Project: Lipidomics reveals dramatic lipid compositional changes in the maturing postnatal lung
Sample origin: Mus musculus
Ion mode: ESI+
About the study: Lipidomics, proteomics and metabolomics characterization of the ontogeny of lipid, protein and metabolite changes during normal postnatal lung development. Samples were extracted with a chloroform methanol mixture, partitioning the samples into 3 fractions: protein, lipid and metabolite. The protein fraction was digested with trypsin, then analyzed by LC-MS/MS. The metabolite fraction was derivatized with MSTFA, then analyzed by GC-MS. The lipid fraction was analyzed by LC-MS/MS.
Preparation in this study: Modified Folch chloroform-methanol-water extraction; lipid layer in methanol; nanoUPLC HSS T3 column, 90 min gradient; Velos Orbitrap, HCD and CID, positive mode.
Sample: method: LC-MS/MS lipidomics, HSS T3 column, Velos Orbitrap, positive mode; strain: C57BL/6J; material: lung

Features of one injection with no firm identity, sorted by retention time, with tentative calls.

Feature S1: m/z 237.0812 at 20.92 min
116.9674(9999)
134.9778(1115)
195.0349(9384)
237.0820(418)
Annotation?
Reads as calcium adduct ion (CaC8H21O3S+). (p = 0.93)

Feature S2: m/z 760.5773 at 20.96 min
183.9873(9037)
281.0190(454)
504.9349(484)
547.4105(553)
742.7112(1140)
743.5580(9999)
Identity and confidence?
Tentative composition C42H83NO8P+.

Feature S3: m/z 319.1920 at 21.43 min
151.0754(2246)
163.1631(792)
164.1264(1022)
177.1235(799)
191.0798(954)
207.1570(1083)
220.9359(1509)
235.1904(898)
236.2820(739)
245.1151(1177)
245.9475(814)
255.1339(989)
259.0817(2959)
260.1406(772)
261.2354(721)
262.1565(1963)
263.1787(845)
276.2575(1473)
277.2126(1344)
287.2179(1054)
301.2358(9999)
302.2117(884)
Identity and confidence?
Low-mass fragments fit 164.1264 C7H18NO3+, 151.0754 C9H11O2+. Formula: undetermined. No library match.

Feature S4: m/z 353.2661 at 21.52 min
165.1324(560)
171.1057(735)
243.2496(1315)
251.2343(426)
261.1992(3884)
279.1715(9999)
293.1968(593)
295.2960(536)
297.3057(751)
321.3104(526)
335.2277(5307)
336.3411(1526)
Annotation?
Composition C21H37O4+; not identified further. This scan alone may not settle the call. Much of the strong signal is not assigned to this ion.

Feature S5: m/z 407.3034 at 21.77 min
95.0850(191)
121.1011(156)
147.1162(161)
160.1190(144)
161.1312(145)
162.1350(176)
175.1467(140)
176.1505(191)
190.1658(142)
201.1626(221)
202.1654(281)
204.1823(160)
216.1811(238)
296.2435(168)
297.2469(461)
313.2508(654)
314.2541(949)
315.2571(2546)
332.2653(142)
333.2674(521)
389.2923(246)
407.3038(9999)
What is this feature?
Low-mass fragments fit 161.1312 C12H17+, 147.1162 C11H15+, 121.1011 C9H13+, 95.0850 C7H11+. Formula: undetermined. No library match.

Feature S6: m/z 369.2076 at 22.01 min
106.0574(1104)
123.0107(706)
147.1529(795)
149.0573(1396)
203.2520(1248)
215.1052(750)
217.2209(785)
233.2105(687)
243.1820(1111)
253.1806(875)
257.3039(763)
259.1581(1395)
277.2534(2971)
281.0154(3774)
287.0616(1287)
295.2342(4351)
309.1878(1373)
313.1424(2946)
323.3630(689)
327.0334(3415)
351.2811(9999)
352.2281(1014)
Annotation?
Mass differences fit C2H4O2 to 309.1878. Formula: undetermined. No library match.

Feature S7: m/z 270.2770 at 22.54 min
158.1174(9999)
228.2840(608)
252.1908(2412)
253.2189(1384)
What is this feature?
Tentative composition C17H36NO+. Much of the strong signal is not assigned to this ion.

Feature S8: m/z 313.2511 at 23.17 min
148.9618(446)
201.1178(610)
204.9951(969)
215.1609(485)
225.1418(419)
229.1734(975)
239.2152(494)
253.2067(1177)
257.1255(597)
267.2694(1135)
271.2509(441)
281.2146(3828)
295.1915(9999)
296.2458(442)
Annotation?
Tentative composition C22H33O+. This scan alone may not settle the call. Much of the strong signal is not assigned to this ion.

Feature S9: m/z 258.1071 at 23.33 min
104.1065(9999) C5H14NO+
258.1084(7958) C8H21NO6P+ precursor
Which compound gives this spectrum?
Tentative composition C8H21NO6P+. (p = 0.84)

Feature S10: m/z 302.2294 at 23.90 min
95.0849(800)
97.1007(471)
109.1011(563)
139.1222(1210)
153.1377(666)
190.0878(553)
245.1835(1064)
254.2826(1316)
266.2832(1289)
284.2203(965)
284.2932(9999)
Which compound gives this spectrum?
Low-mass fragments fit 153.1377 C9H17N2+, 139.1222 C8H15N2+, 95.0849 C7H11+. Formula: undetermined. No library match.

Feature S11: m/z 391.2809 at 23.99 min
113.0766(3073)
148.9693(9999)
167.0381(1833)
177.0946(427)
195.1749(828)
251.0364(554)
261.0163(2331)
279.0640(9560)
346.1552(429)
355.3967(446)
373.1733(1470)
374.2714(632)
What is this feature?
Tentative composition C24H39O4+. Much of the strong signal is not assigned to this ion.

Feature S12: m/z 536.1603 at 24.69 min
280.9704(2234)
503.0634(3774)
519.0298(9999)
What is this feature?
Likely siloxane background ion. This scan alone may not settle the call. (p = 0.93)

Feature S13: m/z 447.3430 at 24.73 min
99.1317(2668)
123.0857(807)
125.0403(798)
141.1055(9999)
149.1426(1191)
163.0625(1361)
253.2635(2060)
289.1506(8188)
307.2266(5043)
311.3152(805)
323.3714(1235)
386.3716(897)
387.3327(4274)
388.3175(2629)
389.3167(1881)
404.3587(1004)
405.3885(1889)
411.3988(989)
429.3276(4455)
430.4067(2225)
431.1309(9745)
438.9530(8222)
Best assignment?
Tentative composition C28H47O4+. Much of the strong signal is not assigned to this ion.

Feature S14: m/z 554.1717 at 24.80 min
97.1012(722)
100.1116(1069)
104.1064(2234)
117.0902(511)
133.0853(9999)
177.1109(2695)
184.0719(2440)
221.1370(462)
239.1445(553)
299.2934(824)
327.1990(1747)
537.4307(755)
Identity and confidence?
Low-mass fragments fit 133.0853 C6H13O3+, 104.1064 C5H14NO+, 100.1116 C6H14N+, 97.1012 C7H13+. Formula: undetermined. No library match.

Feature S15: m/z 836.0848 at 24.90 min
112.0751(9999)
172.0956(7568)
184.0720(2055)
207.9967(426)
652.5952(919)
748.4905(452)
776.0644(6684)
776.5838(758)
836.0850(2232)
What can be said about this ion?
Mass differences fit C2H4O2 to 776.0644. Low-mass fragments fit 112.0751 C6H10NO+. Formula: undetermined. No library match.

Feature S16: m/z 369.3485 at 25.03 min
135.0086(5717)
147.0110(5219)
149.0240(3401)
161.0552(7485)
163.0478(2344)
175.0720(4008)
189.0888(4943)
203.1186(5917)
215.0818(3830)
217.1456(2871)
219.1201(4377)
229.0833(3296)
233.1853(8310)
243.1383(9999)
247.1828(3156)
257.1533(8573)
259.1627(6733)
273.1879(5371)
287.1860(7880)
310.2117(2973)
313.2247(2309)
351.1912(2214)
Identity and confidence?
Composition C27H45+; not identified further. This scan alone may not settle the call. Much of the strong signal is not assigned to this ion.

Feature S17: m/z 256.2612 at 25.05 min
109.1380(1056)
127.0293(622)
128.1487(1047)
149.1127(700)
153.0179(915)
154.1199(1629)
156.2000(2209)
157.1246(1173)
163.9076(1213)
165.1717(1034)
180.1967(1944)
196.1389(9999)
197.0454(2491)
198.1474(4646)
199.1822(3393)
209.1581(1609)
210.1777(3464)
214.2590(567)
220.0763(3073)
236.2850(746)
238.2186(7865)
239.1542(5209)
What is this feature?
Tentative composition C16H34NO+. Much of the strong signal is not assigned to this ion.

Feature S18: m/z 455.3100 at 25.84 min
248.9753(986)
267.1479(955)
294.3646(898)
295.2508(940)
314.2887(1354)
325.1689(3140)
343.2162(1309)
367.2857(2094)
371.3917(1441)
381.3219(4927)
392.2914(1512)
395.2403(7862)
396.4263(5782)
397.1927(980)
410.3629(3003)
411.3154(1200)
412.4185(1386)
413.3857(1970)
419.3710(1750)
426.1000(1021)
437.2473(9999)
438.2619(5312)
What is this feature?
Tentative composition C27H44NaO4+. Another ion of the same compound would help confirm this.

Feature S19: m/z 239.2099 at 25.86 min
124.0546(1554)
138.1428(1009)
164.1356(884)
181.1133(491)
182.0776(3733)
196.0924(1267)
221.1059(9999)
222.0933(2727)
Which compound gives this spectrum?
Composition C14H27N2O+; not identified further. This scan alone may not settle the call. Much of the strong signal is not assigned to this ion.

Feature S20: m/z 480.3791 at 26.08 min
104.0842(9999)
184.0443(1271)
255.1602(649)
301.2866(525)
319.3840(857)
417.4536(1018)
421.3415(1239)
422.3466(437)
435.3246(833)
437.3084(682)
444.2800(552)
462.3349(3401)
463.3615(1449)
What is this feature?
Composition C25H55NO5P+; not identified further. This scan alone may not settle the call.

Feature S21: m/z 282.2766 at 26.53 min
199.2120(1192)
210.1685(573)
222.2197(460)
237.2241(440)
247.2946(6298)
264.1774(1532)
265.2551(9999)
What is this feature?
Tentative composition C18H36NO+.

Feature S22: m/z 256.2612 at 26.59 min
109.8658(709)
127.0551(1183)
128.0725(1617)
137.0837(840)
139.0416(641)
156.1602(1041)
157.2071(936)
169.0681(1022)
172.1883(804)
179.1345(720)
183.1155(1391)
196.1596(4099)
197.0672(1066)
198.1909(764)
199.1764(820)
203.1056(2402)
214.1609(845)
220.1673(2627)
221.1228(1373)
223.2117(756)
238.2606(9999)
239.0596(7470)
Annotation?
Tentative composition C16H34NO+. Much of the strong signal is not assigned to this ion.
